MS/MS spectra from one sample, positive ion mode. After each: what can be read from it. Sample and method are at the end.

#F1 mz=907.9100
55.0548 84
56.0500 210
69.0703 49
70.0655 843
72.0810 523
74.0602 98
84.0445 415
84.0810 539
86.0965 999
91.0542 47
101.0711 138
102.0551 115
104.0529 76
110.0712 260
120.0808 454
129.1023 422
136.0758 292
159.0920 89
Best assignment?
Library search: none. No formula scored well. Fragments with one fitting formula: 159.0920 C10H11N2+, 136.0758 C8H10NO+, 129.1023 C6H13N2O+, 120.0808 C8H10N+, 110.0712 C5H8N3+, 102.0551 C4H8NO2+, 101.0711 C4H9N2O+, 86.0965 C5H12N+, 84.0810 C5H10N+, 84.0445 C4H6NO+, 74.0602 C3H8NO+, 72.0810 C4H10N+, 70.0655 C4H8N+, 56.0500 C3H6N+, 55.0548 C4H7+. Commonly read as 136.0758 (tyrosine immonium), 120.0808 (phenylalanine immonium), 110.0712 (histidine immonium), though other structures fit. RT 5.3 min.

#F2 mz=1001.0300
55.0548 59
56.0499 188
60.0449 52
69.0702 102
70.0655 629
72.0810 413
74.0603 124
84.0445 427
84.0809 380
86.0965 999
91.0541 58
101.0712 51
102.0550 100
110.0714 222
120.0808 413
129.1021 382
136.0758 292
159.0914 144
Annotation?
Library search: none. No formula scored well. Fragments with one fitting formula: 159.0914 C10H11N2+, 136.0758 C8H10NO+, 129.1021 C6H13N2O+, 120.0808 C8H10N+, 110.0714 C5H8N3+, 102.0550 C4H8NO2+, 101.0712 C4H9N2O+, 91.0541 C7H7+, 86.0965 C5H12N+, 84.0809 C5H10N+, 84.0445 C4H6NO+, 74.0603 C3H8NO+, 72.0810 C4H10N+, 70.0655 C4H8N+, 69.0702 C5H9+, 60.0449 C2H6NO+, 56.0499 C3H6N+, 55.0548 C4H7+. Commonly read as 136.0758 (tyrosine immonium), 120.0808 (phenylalanine immonium), 110.0714 (histidine immonium), though other structures fit. RT 5.3 min.

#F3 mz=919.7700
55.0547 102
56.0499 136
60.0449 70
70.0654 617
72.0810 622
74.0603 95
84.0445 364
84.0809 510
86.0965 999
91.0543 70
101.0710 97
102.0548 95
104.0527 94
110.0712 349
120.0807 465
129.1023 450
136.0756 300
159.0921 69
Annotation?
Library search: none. No formula scored well. Fragments with one fitting formula: 159.0921 C10H11N2+, 136.0756 C8H10NO+, 129.1023 C6H13N2O+, 120.0807 C8H10N+, 110.0712 C5H8N3+, 102.0548 C4H8NO2+, 101.0710 C4H9N2O+, 91.0543 C7H7+, 86.0965 C5H12N+, 84.0809 C5H10N+, 84.0445 C4H6NO+, 74.0603 C3H8NO+, 72.0810 C4H10N+, 70.0654 C4H8N+, 60.0449 C2H6NO+, 56.0499 C3H6N+, 55.0547 C4H7+. Commonly read as 136.0756 (tyrosine immonium), 120.0807 (phenylalanine immonium), 110.0712 (histidine immonium), though other structures fit. RT 5.3 min.

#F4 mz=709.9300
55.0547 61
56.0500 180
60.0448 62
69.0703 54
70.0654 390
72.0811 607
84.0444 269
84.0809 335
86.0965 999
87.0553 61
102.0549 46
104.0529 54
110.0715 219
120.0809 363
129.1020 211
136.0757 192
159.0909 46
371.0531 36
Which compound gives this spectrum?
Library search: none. No formula scored well. Fragments with one fitting formula: 136.0757 C8H10NO+, 129.1020 C6H13N2O+, 120.0809 C8H10N+, 110.0715 C5H8N3+, 87.0553 C3H7N2O+, 86.0965 C5H12N+, 84.0809 C5H10N+, 84.0444 C4H6NO+, 72.0811 C4H10N+, 70.0654 C4H8N+, 69.0703 C5H9+, 60.0448 C2H6NO+, 56.0500 C3H6N+, 55.0547 C4H7+. Commonly read as 136.0757 (tyrosine immonium), 120.0809 (phenylalanine immonium), 110.0715 (histidine immonium), though other structures fit. RT 5.5 min.

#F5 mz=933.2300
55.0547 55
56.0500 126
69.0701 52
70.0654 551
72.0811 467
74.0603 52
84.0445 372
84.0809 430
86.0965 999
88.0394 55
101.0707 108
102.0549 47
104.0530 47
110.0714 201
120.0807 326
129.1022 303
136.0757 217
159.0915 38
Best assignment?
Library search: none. No formula scored well. Fragments with one fitting formula: 136.0757 C8H10NO+, 129.1022 C6H13N2O+, 120.0807 C8H10N+, 110.0714 C5H8N3+, 101.0707 C4H9N2O+, 88.0394 C3H6NO2+, 86.0965 C5H12N+, 84.0809 C5H10N+, 84.0445 C4H6NO+, 74.0603 C3H8NO+, 72.0811 C4H10N+, 70.0654 C4H8N+, 69.0701 C5H9+, 56.0500 C3H6N+, 55.0547 C4H7+. Commonly read as 136.0757 (tyrosine immonium), 120.0807 (phenylalanine immonium), 110.0714 (histidine immonium), though other structures fit. RT 5.5 min.

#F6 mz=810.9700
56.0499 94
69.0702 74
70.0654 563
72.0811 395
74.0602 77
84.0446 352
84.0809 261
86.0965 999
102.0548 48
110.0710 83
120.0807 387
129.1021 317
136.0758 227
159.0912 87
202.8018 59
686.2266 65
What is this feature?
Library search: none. No formula scored well. Fragments with one fitting formula: 159.0912 C10H11N2+, 136.0758 C8H10NO+, 129.1021 C6H13N2O+, 120.0807 C8H10N+, 110.0710 C5H8N3+, 86.0965 C5H12N+, 84.0809 C5H10N+, 84.0446 C4H6NO+, 74.0602 C3H8NO+, 72.0811 C4H10N+, 70.0654 C4H8N+, 69.0702 C5H9+, 56.0499 C3H6N+. Commonly read as 136.0758 (tyrosine immonium), 120.0807 (phenylalanine immonium), 86.0965 (leucine or isoleucine immonium), though other structures fit. RT 6.0 min.

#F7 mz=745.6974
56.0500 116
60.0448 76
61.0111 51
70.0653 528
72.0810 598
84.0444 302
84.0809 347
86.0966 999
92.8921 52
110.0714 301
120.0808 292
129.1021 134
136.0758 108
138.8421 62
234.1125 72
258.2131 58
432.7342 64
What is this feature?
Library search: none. Tentative formulas, best first: C51H89N2O+ (73% of fragment height). Fragments with one fitting formula: 136.0758 C8H10NO+, 129.1021 C6H13N2O+, 120.0808 C8H10N+, 110.0714 C5H8N3+, 86.0966 C5H12N+, 84.0809 C5H10N+, 84.0444 C4H6NO+, 72.0810 C4H10N+, 70.0653 C4H8N+, 60.0448 C2H6NO+, 56.0500 C3H6N+. Commonly read as 120.0808 (phenylalanine immonium), 110.0714 (histidine immonium), 86.0966 (leucine or isoleucine immonium), though other structures fit. RT 6.1 min.

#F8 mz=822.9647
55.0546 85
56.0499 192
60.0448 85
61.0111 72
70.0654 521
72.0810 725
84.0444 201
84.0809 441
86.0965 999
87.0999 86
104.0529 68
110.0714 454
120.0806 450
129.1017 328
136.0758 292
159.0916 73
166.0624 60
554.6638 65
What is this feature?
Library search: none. No formula scored well. Fragments with one fitting formula: 159.0916 C10H11N2+, 136.0758 C8H10NO+, 120.0806 C8H10N+, 110.0714 C5H8N3+, 86.0965 C5H12N+, 84.0809 C5H10N+, 84.0444 C4H6NO+, 72.0810 C4H10N+, 70.0654 C4H8N+, 60.0448 C2H6NO+, 56.0499 C3H6N+, 55.0546 C4H7+. Commonly read as 136.0758 (tyrosine immonium), 120.0806 (phenylalanine immonium), 110.0714 (histidine immonium), though other structures fit. RT 6.5 min.

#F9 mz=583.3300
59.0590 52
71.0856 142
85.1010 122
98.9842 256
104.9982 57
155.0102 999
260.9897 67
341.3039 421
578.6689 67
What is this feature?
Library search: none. No formula scored well. Fragments with one fitting formula: 85.1010 C6H13+, 71.0856 C5H11+. RT 6.6 min.

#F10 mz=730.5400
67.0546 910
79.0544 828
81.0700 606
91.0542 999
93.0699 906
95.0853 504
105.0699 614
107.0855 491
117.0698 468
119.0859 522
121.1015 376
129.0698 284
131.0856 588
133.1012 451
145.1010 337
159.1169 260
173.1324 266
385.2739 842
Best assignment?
Likely formula C47H68O5 ([M+NH4]+, ion C47H72NO5+). Likely class: Glycerolipids. RT 9.8 min.
Peak formulas, by exact mass: m/z 385.2739 C25H37O3+ | m/z 173.1324 C13H17+ | m/z 159.1169 C12H15+ | m/z 145.1010 C11H13+ | m/z 133.1012 C10H13+ | m/z 131.0856 C10H11+ | m/z 129.0698 C10H9+ | m/z 121.1015 C9H13+ | m/z 119.0859 C9H11+ | m/z 117.0698 C9H9+ | m/z 107.0855 C8H11+ | m/z 105.0699 C8H9+ | m/z 95.0853 C7H11+ | m/z 93.0699 C7H9+ | m/z 91.0542 C7H7+ | m/z 81.0700 C6H9+ | m/z 79.0544 C6H7+ | m/z 67.0546 C5H7+

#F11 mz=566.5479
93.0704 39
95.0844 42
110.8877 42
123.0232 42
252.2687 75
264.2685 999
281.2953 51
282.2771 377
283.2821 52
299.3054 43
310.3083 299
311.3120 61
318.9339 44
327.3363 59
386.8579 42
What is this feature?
Ion formula probably C36H72NO3+. This scan alone may not settle the call. RT 11.0 min.
Peak formulas, by exact mass: m/z 264.2685 C18H34N+ | m/z 252.2687 C17H34N+

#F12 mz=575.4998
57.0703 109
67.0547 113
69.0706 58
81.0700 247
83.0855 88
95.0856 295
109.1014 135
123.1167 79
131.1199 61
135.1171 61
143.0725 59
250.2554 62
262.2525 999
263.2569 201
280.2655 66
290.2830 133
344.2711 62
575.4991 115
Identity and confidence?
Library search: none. Tentative formulas, best first: C32H67N2O6+ (66% of fragment height). Fragments with one fitting formula: 135.1171 C10H15+, 123.1167 C9H15+, 109.1014 C8H13+, 95.0856 C7H11+, 83.0855 C6H11+, 81.0700 C6H9+, 67.0547 C5H7+, 57.0703 C4H9+. RT 11.2 min.

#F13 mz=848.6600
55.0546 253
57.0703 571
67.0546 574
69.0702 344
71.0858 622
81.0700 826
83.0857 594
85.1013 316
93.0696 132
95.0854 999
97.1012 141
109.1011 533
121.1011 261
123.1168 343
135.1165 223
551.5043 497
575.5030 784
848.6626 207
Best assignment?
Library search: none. No formula scored well. Fragments with one fitting formula: 135.1165 C10H15+, 123.1168 C9H15+, 121.1011 C9H13+, 109.1011 C8H13+, 97.1012 C7H13+, 95.0854 C7H11+, 93.0696 C7H9+, 85.1013 C6H13+, 83.0857 C6H11+, 81.0700 C6H9+, 71.0858 C5H11+, 69.0702 C5H9+, 67.0546 C5H7+, 57.0703 C4H9+, 55.0546 C4H7+. RT 11.7 min.

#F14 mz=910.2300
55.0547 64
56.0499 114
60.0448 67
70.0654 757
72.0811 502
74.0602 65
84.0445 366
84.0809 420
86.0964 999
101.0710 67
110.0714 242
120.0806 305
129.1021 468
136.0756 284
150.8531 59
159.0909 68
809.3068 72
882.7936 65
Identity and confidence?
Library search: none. No formula scored well. Fragments with one fitting formula: 136.0756 C8H10NO+, 129.1021 C6H13N2O+, 120.0806 C8H10N+, 110.0714 C5H8N3+, 101.0710 C4H9N2O+, 86.0964 C5H12N+, 84.0809 C5H10N+, 84.0445 C4H6NO+, 74.0602 C3H8NO+, 72.0811 C4H10N+, 70.0654 C4H8N+, 60.0448 C2H6NO+, 56.0499 C3H6N+, 55.0547 C4H7+. Commonly read as 136.0756 (tyrosine immonium), 120.0806 (phenylalanine immonium), 110.0714 (histidine immonium), though other structures fit. RT 11.9 min.

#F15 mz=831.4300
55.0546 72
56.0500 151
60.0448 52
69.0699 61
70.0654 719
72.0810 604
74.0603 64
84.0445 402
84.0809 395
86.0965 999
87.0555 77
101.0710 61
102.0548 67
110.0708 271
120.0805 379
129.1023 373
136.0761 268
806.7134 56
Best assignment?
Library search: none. No formula scored well. Fragments with one fitting formula: 136.0761 C8H10NO+, 129.1023 C6H13N2O+, 120.0805 C8H10N+, 110.0708 C5H8N3+, 102.0548 C4H8NO2+, 101.0710 C4H9N2O+, 87.0555 C3H7N2O+, 86.0965 C5H12N+, 84.0809 C5H10N+, 84.0445 C4H6NO+, 74.0603 C3H8NO+, 72.0810 C4H10N+, 70.0654 C4H8N+, 69.0699 C5H9+, 60.0448 C2H6NO+, 56.0500 C3H6N+, 55.0546 C4H7+. Commonly read as 136.0761 (tyrosine immonium), 120.0805 (phenylalanine immonium), 110.0708 (histidine immonium), though other structures fit. RT 11.9 min.

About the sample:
Organism: Mus musculus
Acquired on: Q Exactive
Preparation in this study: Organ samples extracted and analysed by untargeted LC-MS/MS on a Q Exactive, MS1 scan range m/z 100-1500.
Material: brain
Sex: female
Dataset: ABX 3D Mouse Plates 22-28
Accession: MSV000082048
